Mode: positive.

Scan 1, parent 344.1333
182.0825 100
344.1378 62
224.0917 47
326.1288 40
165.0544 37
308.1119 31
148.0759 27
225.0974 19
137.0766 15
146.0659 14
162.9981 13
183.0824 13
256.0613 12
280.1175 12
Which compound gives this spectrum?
Losses from the precursor: 2 H2O to 308.1119, CH2O2 + H2O to 280.1175. Retention 0.5 min.

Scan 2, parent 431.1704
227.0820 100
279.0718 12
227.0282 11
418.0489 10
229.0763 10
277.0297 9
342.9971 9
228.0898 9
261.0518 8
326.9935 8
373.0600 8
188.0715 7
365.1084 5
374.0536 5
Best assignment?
Best ion formula, uncertain: C22H24N4NaO4+. Another ion of the same compound would help confirm this. Retention 1.4 min.
Fragment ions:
  188.0715: C11H10NO2+
  229.0763: C16H9N2+
  261.0518: C15H10NaO3+

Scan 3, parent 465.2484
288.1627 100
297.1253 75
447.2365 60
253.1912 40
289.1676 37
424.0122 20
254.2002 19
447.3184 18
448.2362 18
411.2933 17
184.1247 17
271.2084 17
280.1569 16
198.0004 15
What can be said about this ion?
Losses from the precursor: H2O to 447.2365. Retention 3.1 min.

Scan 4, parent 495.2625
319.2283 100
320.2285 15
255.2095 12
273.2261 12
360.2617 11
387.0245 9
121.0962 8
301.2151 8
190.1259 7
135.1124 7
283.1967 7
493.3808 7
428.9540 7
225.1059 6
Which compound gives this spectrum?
Losses from the precursor: C6H8O6 to 319.2283. Small ions: 135.1124 C5H15N2O2+, 121.0962 C4H13N2O2+. Retention 3.6 min.

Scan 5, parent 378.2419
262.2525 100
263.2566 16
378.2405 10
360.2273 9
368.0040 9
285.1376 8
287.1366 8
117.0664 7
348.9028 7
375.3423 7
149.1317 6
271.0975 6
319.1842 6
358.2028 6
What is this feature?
Ion formula C18H37NO5P+; adduct and structure open. Retention 3.8 min.

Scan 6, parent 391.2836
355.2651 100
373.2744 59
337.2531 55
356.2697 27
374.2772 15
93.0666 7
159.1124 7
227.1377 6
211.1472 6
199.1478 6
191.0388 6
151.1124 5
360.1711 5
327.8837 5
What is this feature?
Ion formula C24H39O4+; adduct and structure open. This scan alone may not settle the call. Retention 3.9 min.

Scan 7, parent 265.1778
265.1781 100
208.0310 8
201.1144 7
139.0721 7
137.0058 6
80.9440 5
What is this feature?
Best ion formula, uncertain: C14H26NaO3+. Retention 4.0 min.

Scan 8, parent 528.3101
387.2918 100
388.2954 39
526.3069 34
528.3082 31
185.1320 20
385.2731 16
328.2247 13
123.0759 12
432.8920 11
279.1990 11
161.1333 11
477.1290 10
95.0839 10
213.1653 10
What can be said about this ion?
Best ion formula, uncertain: C27H47NO7P+. Retention 4.3 min.

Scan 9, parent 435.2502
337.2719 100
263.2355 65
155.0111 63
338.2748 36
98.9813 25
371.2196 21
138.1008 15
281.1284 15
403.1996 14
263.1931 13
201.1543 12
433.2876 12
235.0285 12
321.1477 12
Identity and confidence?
Tentatively the lipid LPA 18:2 (C21H39O7P, [M+H]+). Retention 4.6 min.

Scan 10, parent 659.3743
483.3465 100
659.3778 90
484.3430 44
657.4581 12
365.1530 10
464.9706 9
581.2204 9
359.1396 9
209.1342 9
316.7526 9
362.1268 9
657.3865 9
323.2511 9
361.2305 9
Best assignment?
Best ion formula, uncertain: C35H56NaO10+. This scan alone may not settle the call. Retention 4.7 min.

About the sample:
Organism or sample type: Homo sapiens
Instrument: maXis
Preparation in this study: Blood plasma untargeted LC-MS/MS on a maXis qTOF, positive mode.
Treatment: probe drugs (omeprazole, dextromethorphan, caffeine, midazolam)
Method: LC-MS/MS positive mode maXis
Clinical group: after antibiotics
Time: 360 min after dosing
Material: blood plasma
Title: INN - Drug Metabolism Blood
Repository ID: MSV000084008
